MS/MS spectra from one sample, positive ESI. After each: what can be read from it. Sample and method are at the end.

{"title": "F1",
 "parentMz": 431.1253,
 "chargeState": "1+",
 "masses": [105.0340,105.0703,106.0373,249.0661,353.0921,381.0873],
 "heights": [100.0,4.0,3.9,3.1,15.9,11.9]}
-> Formula: undetermined. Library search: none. RT 37.8 min.

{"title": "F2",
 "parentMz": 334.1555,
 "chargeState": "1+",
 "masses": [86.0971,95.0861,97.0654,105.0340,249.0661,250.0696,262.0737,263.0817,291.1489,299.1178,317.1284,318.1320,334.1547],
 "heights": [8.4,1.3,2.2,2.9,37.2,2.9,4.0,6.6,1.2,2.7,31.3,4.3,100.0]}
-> Low-mass fragments fit 97.0654 C6H9O+, 86.0971 C5H12N+. Commonly read as 86.0971 (leucine or isoleucine immonium), though other structures fit. Formula: undetermined. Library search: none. RT 37.8 min.

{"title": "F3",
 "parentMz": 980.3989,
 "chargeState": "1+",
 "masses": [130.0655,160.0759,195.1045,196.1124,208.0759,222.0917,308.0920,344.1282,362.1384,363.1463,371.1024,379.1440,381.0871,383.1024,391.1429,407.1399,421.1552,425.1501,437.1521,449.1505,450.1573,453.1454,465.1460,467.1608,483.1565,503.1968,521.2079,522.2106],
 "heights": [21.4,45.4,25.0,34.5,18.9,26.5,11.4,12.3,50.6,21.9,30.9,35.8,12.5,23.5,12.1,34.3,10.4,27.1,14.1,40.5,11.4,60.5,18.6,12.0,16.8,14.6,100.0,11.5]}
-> Low-mass fragments fit 130.0655 C9H8N+. Commonly read as 130.0655 (indole methylene), though other structures fit. Formula: undetermined. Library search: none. RT 37.8 min.

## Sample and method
Sample origin: Aspergillus terreus
Instrument: Q Exactive
Study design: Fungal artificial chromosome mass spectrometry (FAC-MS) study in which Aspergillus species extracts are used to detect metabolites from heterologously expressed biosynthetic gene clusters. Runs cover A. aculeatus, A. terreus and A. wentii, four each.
Data set: FAC-MS A terreus
Keywords: FAC-MS
